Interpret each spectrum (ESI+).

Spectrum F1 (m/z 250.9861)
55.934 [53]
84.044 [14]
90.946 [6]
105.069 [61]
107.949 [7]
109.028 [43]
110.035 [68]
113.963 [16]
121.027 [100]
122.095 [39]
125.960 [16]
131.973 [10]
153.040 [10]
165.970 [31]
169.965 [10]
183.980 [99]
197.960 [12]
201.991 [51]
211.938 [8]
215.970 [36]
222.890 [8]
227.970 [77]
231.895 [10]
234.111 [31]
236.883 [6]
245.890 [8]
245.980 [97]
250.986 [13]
Reads as inorganic or metal-containing ion. Confidence 0.80. Retention 261 s.

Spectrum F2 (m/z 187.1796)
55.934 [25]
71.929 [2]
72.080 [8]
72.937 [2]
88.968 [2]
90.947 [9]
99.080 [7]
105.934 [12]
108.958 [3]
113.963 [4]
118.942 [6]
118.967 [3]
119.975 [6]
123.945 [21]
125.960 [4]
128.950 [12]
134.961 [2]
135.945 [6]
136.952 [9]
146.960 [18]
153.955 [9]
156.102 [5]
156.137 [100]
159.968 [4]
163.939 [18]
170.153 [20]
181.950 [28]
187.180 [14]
C10H23N2O+; most likely C10H22N2O as [M+H]+. No structure assigned. Retention 243 s.

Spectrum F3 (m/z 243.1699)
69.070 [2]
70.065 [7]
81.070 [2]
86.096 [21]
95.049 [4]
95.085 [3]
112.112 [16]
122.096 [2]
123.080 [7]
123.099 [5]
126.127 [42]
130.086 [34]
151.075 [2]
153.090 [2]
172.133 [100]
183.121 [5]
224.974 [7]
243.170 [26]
C12H23N2O3+; most likely C12H22N2O3 as [M+H]+. No structure assigned. Confidence 0.86. Retention 264 s.
Fragment ions: 70.065 C4H8N+; 86.096 C5H12N+; 95.049 C6H7O+; 112.112 C7H14N+; 123.080 C8H11O+; 126.127 C8H16N+; 130.086 C6H12NO2+; 172.133 C9H18NO2+ (C3H5NO lost); 243.170 precursor

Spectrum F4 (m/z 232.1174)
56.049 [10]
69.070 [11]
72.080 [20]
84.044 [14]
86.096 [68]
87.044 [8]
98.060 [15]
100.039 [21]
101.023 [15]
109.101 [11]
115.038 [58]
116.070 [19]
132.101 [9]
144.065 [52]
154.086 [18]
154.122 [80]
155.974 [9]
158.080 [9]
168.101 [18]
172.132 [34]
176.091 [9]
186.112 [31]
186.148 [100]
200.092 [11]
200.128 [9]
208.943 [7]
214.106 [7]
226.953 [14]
C10H18NO5+; most likely C10H17NO5 as [M+H]+. No structure assigned. Confidence 0.99. Retention 281 s.
Fragment ions: 56.049 C3H6N+; 69.070 C5H9+; 72.080 C4H10N+; 84.044 C4H6NO+; 86.096 C5H12N+; 87.044 C4H7O2+; 98.060 C5H8NO+; 100.039 C4H6NO2+; 101.023 C4H5O3+; 109.101 C8H13+; 115.038 C5H7O3+; 116.070 C5H10NO2+; 132.101 C6H14NO2+; 144.065 C6H10NO3+ (C4H8O2 lost); 154.086 C8H12NO2+ (C2H6O3 lost); 154.122 C9H16NO+ (CH2O4 lost); 158.080 C7H12NO3+ (C3H6O2 lost); 168.101 C9H14NO2+ (CH2O2 + H2O lost); 176.091 C7H14NO4+ (C3H4O lost); 186.112 C9H16NO3+ (CH2O2 lost); 200.092 C9H14NO4+ (CH4O lost); 214.106 C10H16NO4+ (H2O lost)
Ranked candidates for C10H17NO5 [M+H]+: N-succinyl-leucine, CC(C)CC(NC(=O)CCC(=O)O)C(=O)O: 7%; 2-[(4-methoxy-4-oxobutanoyl)amino]-3-methylbutanoic acid, COC(=O)CCC(=O)NC(C(=O)O)C(C)C: 6%; CC(C)C(NC(=O)CCCC(=O)O)C(=O)O: 4%; not listed: 83%

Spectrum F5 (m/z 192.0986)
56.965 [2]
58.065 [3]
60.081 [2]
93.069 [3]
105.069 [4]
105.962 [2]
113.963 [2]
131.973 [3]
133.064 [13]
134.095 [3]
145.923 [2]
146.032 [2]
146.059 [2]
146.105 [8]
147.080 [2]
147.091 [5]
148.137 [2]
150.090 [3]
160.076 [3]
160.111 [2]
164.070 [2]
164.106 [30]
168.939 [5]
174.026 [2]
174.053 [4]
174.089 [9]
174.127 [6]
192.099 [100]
Best ion formula, uncertain: C9H15NNaO2+. Another ion of the same compound would help confirm this. Retention 267 s.

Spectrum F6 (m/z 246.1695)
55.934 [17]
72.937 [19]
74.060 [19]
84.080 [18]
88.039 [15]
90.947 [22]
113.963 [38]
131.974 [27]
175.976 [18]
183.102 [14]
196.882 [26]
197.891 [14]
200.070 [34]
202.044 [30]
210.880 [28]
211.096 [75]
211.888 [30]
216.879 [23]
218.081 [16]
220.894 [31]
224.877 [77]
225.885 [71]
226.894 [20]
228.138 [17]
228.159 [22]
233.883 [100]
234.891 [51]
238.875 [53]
Best ion formula, uncertain: C12H24NO4+. Much of the strong signal is not assigned to this ion. Retention 238 s.

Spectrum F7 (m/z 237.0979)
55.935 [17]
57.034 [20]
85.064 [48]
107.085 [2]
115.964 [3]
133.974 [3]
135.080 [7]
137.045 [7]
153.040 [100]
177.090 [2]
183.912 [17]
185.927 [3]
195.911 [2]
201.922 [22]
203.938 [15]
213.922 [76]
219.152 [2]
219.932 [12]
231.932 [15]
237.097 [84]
Losses from the precursor: C6H12O6 to 57.034. Low-mass fragments fit 137.045 C5H5N4O+, 135.080 C9H11O+, 85.064 C5H9O+, 57.034 C3H5O+. Formula: undetermined. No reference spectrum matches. Retention 231 s.

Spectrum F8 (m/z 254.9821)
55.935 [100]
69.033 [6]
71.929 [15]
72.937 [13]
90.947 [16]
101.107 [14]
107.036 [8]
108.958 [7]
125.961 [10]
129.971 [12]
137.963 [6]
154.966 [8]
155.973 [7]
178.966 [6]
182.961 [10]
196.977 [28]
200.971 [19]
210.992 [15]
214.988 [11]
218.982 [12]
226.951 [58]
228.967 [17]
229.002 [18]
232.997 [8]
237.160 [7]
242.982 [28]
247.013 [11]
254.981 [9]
Reads as inorganic or metal-containing ion. Confidence 0.80. Retention 242 s.

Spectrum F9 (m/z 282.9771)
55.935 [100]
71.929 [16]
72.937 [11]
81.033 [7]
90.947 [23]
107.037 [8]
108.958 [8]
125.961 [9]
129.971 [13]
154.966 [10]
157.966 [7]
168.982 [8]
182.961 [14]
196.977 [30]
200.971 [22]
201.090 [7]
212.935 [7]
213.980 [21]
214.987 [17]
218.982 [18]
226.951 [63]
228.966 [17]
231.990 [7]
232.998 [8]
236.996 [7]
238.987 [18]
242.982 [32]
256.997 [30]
Reads as inorganic or metal-containing ion. Confidence 0.80. Retention 240 s.

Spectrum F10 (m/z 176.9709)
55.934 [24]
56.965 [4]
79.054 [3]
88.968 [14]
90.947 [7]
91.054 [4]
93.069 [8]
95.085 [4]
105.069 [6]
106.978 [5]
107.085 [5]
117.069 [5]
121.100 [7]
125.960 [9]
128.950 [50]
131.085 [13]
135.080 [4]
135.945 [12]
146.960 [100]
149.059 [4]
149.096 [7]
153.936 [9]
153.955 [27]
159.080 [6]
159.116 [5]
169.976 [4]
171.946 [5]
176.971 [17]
Reads as inorganic or metal-containing ion. Confidence 0.80. Retention 262 s.

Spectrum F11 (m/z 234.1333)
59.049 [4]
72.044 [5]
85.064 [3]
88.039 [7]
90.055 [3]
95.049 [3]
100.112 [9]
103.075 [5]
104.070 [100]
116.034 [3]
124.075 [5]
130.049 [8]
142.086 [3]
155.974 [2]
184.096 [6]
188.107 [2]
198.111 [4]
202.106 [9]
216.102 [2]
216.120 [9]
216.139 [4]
[M+H]+ of C10H19NO5; a weak lead is Methyl pantothenate, COC(=O)CCNC(=O)C(O)C(C)(C)CO or something close to it. Class: Carboxylic acids and derivatives. Confidence 0.52. Retention 235 s.
Fragment ions: 72.044 C3H6NO+; 88.039 C3H6NO2+; 100.112 C6H14N+; 103.075 C5H11O2+; 104.070 C4H10NO2+; 124.075 C7H10NO+; 130.049 C5H8NO3+; 184.096 C9H14NO3+ (CH6O2 lost); 202.106 C9H16NO4+ (CH4O lost)
Ranked candidates for C10H19NO5 [M+H]+: Methyl pantothenate, COC(=O)CCNC(=O)C(O)C(C)(C)CO: 37%; not listed: 63%

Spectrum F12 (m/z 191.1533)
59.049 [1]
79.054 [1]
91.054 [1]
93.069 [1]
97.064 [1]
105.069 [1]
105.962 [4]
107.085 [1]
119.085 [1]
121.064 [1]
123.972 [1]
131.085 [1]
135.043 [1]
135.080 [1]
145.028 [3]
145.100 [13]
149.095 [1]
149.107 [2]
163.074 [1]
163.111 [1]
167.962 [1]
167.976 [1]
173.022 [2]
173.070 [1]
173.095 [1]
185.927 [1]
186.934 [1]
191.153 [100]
Losses from the precursor: C3H6 to 149.107. Low-mass fragments fit 149.107 C9H13N2+, 145.100 C11H13+, 131.085 C10H11+, 119.085 C9H11+, 107.085 C8H11+, 105.069 C8H9+, 91.054 C7H7+, 79.054 C6H7+. Ranked ion formulas (unconfirmed): C12H19N2+ 0.09. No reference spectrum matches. Retention 267 s.

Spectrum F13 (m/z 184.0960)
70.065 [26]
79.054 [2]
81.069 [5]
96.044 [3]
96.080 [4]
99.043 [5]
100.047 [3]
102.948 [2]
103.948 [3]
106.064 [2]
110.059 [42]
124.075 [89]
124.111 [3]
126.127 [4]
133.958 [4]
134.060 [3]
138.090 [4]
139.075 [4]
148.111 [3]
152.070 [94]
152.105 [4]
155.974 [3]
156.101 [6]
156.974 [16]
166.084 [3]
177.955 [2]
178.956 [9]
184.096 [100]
C9H14NO3+; most likely C9H13NO3 as [M+H]+. No structure assigned. Confidence 0.79. Retention 269 s.
Fragment ions: 70.065 C4H8N+; 81.069 C6H9+; 99.043 C5H7O2+ (C4H7NO lost); 110.059 C6H8NO+ (C3H6O2 lost); 124.075 C7H10NO+ (C2H4O2 lost); 138.090 C8H12NO+ (CH2O2 lost); 139.075 C8H11O2+ (CH3NO lost); 152.070 C8H10NO2+ (CH4O lost); 156.101 C8H14NO2+ (CO lost); 184.096 precursor

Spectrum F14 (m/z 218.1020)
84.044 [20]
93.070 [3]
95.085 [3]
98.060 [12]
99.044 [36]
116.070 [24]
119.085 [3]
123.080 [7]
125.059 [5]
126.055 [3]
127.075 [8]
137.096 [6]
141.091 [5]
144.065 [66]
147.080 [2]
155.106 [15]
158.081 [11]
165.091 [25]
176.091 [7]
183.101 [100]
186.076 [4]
Composition C9H16NO5+; not identified further. Class: Carboxylic acids and derivatives. Confidence 1.00. Retention 242 s.
Fragment ions: 84.044 C4H6NO+; 98.060 C5H8NO+; 99.044 C5H7O2+; 116.070 C5H10NO2+; 123.080 C8H11O+ (CH5NO4 lost); 125.059 C7H9O2+ (C2H7NO3 lost); 127.075 C7H11O2+ (C2H5NO3 lost); 141.091 C8H13O2+ (CH3NO3 lost); 144.065 C6H10NO3+ (C3H6O2 lost); 158.081 C7H12NO3+ (C2H4O2 lost); 176.091 C7H14NO4+ (C2H2O lost); 186.076 C8H12NO4+ (CH4O lost)

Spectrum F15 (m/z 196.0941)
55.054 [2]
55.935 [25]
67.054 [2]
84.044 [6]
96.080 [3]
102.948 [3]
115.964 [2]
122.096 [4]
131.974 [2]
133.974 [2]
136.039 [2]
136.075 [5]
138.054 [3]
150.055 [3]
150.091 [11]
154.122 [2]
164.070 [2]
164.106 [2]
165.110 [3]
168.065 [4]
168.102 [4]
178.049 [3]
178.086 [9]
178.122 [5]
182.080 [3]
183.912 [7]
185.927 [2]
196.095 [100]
Best ion formula, uncertain: C8H15NNaO3+. Another ion of the same compound would help confirm this. Retention 240 s.

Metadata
Source given for the study: environmental samples
Method: laboratory 16
Material: algae extract
Extract: PPL solid-phase extraction
Data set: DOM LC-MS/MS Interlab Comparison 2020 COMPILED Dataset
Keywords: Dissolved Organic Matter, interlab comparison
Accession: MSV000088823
